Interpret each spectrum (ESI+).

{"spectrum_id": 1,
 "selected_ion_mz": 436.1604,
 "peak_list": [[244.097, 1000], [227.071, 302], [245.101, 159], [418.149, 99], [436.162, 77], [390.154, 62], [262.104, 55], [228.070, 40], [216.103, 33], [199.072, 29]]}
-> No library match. Ranked ion formulas (unconfirmed): C21H26NO9+ 0.62; C19H27NNaO9+ 0.10. If right, neutral C21H25NO9, [M+H]+. Under C21H26NO9+: main product ions: 418.149 C21H24NO8+, 390.154 C20H24NO7+, 244.097 C14H14NO3+, 228.070 C6H14NO8+, 227.071 C14H11O3+. Eluted at 91 s.

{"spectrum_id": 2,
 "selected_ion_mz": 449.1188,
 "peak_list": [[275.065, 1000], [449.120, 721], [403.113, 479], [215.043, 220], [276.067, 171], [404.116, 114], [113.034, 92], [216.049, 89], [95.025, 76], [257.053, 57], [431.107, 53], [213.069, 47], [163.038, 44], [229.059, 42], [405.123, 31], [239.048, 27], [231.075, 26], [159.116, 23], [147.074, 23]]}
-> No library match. Ranked ion formulas (unconfirmed): C20H21N2O10+ 0.78; C24H21N2O5S+ 0.10. If right, neutral C20H20N2O10, [M+H]+. Under C20H21N2O10+: fragments: 431.107 C20H19N2O9+, 403.113 C19H19N2O8+, 275.065 C13H11N2O5+, 257.053 C13H9N2O4+, 229.059 C12H9N2O3+, 215.043 C11H7N2O3+, 213.069 C17H9+, 163.038 C9H7O3+, 113.034 C4H5N2O2+, 95.025 C4H3N2O+. Precursor loses CH2O2 to 403.113. Eluted at 94 s.

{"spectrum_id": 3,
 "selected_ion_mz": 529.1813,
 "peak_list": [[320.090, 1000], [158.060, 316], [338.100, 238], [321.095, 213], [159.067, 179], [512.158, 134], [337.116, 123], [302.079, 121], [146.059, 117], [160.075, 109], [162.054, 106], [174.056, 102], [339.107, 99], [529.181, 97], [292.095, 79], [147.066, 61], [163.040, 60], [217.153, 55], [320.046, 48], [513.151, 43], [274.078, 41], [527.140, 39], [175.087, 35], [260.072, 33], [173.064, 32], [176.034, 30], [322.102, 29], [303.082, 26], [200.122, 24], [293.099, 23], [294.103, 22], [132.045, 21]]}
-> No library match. Ranked ion formulas (unconfirmed): C26H29N2O10+ 0.45. Precursor loses NH3 to 512.158. Eluted at 99 s.

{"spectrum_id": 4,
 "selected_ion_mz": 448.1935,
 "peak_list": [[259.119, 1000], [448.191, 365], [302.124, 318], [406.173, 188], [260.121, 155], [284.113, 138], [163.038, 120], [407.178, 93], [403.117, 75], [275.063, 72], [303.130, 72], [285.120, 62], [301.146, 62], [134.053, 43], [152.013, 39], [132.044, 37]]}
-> Tentatively NC1=NC2NCC(CNc3ccc(C(=O)NC(CCC(=O)O)C(=O)O)cc3)NC2C(=O)N1 (C19H25N7O6, [M+H]+). Likely class: Carboxylic acids and derivatives. Eluted at 104 s.
Peak formulas, by exact mass: 163.038 C9H7O3+ | 275.063 C13H11N2O5+ (loss of C6H15N5O) | 406.173 C18H24N5O6+ (loss of CH2N2) | 448.191 C19H26N7O6+ (precursor)
Chance of each structure for C19H25N7O6 [M+H]+: NC1=NC2NCC(CNc3ccc(C(=O)NC(CCC(=O)O)C(=O)O)cc3)NC2C(=O)N1, p=0.59 | not listed, p=0.41

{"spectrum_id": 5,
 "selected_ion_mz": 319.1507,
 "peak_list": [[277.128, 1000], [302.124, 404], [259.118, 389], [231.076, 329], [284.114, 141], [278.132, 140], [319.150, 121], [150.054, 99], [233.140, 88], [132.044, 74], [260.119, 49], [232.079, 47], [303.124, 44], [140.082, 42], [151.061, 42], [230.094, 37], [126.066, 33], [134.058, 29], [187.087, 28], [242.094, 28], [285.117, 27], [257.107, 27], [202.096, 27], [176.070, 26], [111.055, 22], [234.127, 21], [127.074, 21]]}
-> Tentative composition C14H19N6O3+. Eluted at 125 s.
Peak formulas, by exact mass: 132.044 C8H6NO+ (loss of C6H13N5O2) | 140.082 C6H10N3O+ (loss of C8H9N3O2) | 150.054 C8H8NO2+ (loss of C6H11N5O) | 231.076 C12H11N2O3+ (loss of C2H8N4) | 233.140 C12H17N4O+ (loss of C2H2N2O2) | 259.118 C13H15N4O2+ (loss of CH4N2O) | 277.128 C13H17N4O3+ (loss of CH2N2) | 284.114 C14H14N5O2+ (loss of H2O + NH3) | 302.124 C14H16N5O3+ (loss of NH3) | 319.150 C14H19N6O3+ (precursor)

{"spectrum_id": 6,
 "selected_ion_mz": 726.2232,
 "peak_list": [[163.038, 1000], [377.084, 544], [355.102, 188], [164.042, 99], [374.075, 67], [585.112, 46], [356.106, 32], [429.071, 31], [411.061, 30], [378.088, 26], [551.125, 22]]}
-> [2M+NH4]+ of C16H18O9; a weak lead is Chlorogenic Acid, O=C(C=Cc1ccc(O)c(O)c1)OC1CC(O)(C(=O)O)CC(O)C1O or something close to it. This ion alone may not settle the call. Eluted at 127 s.
Peak formulas, by exact mass: 163.038 C9H7O3+ | 355.102 C16H19O9+ | 374.075 C14H16NO11+ | 585.112 C24H25O17+ (loss of C8H15NO)

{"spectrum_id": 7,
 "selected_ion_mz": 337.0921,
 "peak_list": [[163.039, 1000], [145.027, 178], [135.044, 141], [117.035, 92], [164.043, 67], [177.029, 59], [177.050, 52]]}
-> Likely formula C16H16O8 ([M+H]+, ion C16H17O8+). Likely class: Cinnamic acids and derivatives. Eluted at 127 s.
Peak formulas, by exact mass: 117.035 C8H5O+ | 135.044 C8H7O2+ | 145.027 C9H5O2+ (loss of C7H12O6) | 163.039 C9H7O3+ (loss of C7H10O5)
Chance of each structure for C16H16O8 [M+H]+: Dactylifric acid, O=C(C=Cc1ccc(O)c(O)c1)OC1C=C(C(=O)O)CC(O)C1O, p=0.14 | 3-Caffeoylquinic acid lactone, O=C(C=Cc1ccc(O)c(O)c1)OC1CC2(O)CC(OC2=O)C1O, p=0.09 | 4-o-caffeoylshikimic acid, O=C(C=Cc1ccc(O)c(O)c1)OC1C(O)C=C(C(=O)O)CC1O, p=0.07 | O=C(C=Cc1ccc(O)c(O)c1)OC12CC(O)C(O)C(C1)OC2=O, p=0.05 | not listed, p=0.65

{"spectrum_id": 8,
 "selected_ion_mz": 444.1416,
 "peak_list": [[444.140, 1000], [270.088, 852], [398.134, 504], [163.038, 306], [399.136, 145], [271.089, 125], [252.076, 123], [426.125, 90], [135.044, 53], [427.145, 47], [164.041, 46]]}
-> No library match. Ranked ion formulas (unconfirmed): C18H26N3O8S+ 0.19. Precursor loses CH2O2 to 398.134. Eluted at 137 s.

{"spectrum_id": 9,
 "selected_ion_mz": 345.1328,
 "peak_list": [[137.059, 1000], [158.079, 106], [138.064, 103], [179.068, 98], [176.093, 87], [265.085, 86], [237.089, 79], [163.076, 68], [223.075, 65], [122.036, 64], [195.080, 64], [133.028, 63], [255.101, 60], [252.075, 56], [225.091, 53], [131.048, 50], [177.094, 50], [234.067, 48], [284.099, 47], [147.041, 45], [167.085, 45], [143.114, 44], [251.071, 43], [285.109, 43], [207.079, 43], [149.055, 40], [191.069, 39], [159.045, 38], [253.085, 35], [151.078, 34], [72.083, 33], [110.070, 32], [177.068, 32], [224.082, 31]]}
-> Likely formula C19H20O6 ([M+H]+, ion C19H21O6+). Eluted at 139 s.
Peak formulas, by exact mass: 131.048 C9H7O+ | 133.028 C8H5O2+ | 137.059 C8H9O2+ | 163.076 C10H11O2+ (loss of C9H10O4) | 167.085 C13H11+ (loss of C6H10O6) | 179.068 C10H11O3+ (loss of C9H10O3) | 195.080 C14H11O+ (loss of C5H10O5) | 207.079 C15H11O+ (loss of C4H10O5) | 223.075 C15H11O2+ (loss of C4H10O4) | 225.091 C15H13O2+ (loss of C4H8O4) | 237.089 C16H13O2+ (loss of C3H8O4) | 251.071 C16H11O3+ (loss of C3H10O3) | 255.101 C16H15O3+ (loss of C3H6O3) | 265.085 C17H13O3+ (loss of C2H8O3) | 285.109 C17H17O4+ (loss of C2H4O2)

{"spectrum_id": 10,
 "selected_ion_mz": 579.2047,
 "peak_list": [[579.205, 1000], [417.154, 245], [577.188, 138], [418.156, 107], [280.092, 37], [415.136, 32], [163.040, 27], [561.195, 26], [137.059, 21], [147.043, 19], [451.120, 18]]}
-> Tentative composition C26H36NaO13+. Eluted at 148 s.
Peak formulas, by exact mass: 163.040 C9H7O3+ | 415.136 C20H24NaO8+ (loss of C6H12O5) | 561.195 C26H34NaO12+ (loss of H2O) | 579.205 C26H36NaO13+ (precursor)

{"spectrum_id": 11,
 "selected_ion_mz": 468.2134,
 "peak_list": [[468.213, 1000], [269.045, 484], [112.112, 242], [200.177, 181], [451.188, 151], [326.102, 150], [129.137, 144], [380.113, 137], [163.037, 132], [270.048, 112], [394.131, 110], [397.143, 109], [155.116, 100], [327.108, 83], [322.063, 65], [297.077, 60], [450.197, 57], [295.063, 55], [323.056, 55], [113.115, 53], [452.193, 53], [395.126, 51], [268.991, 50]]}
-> Tentative composition C25H30N3O6+. Eluted at 150 s.
Peak formulas, by exact mass: 112.112 C7H14N+ | 129.137 C7H17N2+ | 155.116 C8H15N2O+ | 200.177 C10H22N3O+ | 269.045 C15H9O5+ (loss of C10H21N3O) | 297.077 C17H13O5+ (loss of C8H17N3O) | 323.056 C18H11O6+ (loss of C7H19N3) | 326.102 C18H16NO5+ (loss of C7H14N2O) | 380.113 C21H18NO6+ (loss of C4H12N2) | 394.131 C22H20NO6+ (loss of C3H10N2) | 395.126 C21H19N2O6+ (loss of C4H11N) | 450.197 C25H28N3O5+ (loss of H2O) | 451.188 C25H27N2O6+ (loss of NH3) | 468.213 C25H30N3O6+ (precursor)

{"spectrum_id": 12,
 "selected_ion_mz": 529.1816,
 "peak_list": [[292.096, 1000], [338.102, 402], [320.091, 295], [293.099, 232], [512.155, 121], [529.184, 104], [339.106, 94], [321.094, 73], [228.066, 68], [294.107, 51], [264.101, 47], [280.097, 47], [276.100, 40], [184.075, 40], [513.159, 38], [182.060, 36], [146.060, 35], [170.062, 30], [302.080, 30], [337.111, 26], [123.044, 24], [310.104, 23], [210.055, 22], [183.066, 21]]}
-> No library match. Ranked ion formulas (unconfirmed): C26H29N2O10+ 0.43. Precursor loses NH3 to 512.155. Eluted at 168 s.

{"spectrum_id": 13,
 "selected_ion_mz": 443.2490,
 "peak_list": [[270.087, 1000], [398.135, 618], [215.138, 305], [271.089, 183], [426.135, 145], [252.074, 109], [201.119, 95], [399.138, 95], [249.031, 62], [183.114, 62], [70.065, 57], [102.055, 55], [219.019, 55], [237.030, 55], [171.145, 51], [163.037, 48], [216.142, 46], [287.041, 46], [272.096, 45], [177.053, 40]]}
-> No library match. No confident formula. Small ions: 102.055 C4H8NO2+, 70.065 C4H8N+. Eluted at 172 s.

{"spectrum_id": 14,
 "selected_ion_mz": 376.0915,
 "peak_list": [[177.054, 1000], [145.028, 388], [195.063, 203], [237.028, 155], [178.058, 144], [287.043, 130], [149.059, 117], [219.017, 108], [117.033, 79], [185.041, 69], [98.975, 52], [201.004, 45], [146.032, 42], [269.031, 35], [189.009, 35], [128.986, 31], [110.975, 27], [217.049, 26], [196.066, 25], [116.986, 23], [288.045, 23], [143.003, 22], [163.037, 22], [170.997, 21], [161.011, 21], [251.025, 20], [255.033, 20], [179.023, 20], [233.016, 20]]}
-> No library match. No confident formula. Eluted at 176 s.

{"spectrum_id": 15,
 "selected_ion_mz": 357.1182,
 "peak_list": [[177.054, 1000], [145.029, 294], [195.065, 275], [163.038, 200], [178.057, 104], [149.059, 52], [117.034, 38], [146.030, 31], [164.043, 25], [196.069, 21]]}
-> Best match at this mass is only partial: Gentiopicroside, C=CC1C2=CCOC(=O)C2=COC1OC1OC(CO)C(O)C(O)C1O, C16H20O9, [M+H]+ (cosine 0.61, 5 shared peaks). Ranked ion formulas (unconfirmed): C17H17N4O5+ 0.16. Precursor loses C6H10O5 to 195.065, C6H12O6 to 177.054. Eluted at 178 s.

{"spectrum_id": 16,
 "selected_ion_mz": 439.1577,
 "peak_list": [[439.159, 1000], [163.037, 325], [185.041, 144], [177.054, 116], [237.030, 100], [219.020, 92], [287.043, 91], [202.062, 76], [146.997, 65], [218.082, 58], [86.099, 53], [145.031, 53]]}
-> Likely formula C19H28O10 ([M+Na]+, ion C19H28NaO10+). A better scan would help confirm this. Eluted at 178 s.
Peak formulas, by exact mass: 185.041 C6H10NaO5+ | 439.159 C19H28NaO10+ (precursor)
Chance of each structure for C19H28O10 [M+Na]+: COc1cc(C=CCO)ccc1OC(CO)COC1OC(CO)C(O)C(O)C1O, p=0.26 | not listed, p=0.74

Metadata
Source given for the study: food metagenome
Instrument: maXis
Setting: food
Food type: Eggplant_raw
Method: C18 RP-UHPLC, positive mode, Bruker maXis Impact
Extract: ethanol
Material: eggplant
Study: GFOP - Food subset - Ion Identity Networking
